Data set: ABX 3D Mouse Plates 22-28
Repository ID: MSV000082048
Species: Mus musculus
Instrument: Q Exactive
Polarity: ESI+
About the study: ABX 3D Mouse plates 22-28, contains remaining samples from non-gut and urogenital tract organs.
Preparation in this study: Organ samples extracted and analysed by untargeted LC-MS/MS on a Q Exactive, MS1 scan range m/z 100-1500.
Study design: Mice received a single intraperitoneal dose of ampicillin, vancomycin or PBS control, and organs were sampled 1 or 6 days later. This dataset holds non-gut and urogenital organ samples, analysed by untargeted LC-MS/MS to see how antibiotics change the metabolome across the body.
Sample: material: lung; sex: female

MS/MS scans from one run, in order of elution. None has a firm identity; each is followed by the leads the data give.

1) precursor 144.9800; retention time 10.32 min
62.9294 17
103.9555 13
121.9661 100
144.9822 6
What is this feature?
Likely inorganic or metal-containing ion. A better scan would help confirm this.

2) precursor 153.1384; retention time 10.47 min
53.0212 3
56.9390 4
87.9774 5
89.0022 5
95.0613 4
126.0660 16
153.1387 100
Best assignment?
Ion formula probably C9H17N2+. A better scan would help confirm this.

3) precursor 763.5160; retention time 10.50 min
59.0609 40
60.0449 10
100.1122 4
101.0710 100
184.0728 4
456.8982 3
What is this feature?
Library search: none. No formula scored well. Low-mass fragments fit 101.0710 C4H9N2O+, 60.0449 C2H6NO+, 59.0609 C2H7N2+.

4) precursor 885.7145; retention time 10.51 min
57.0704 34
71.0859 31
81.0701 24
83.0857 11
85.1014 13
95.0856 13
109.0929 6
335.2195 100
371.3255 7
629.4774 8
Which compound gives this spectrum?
Ion formula probably C53H98NaO8+.
Annotated peaks: 57.0704: C4H9+ | 71.0859: C5H11+ | 81.0701: C6H9+ | 83.0857: C6H11+ | 85.1014: C6H13+ | 95.0856: C7H11+ | 335.2195: C18H32NaO4+ | 629.4774: C37H66NaO6+

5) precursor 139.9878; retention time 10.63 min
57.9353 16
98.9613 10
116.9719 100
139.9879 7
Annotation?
Likely inorganic or metal-containing ion.

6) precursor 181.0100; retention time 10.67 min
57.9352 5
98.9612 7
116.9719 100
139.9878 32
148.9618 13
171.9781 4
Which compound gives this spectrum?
Likely inorganic or metal-containing ion.

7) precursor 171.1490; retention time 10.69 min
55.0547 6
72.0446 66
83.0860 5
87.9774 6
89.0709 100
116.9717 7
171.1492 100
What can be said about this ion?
Ion C9H19N2O+, likely [M+H]+ of C9H18N2O; structure open.
Candidates for C9H18N2O [M+H]+, with the chance of each: 3-Cyclohexyl-1,1-dimethylurea, CN(C)C(=O)NC1CCCCC1 0.19 | other 0.81
Annotated peaks: 55.0547: C4H7+ | 72.0446: C3H6NO+ | 83.0860: C6H11+ | 89.0709: C3H9N2O+ | 171.1492: C9H19N2O+ (precursor)

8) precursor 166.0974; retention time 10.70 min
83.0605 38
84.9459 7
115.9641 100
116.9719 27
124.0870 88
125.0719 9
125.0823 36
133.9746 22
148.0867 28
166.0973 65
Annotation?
The ion is C8H12N3O+. A better scan would help confirm this.
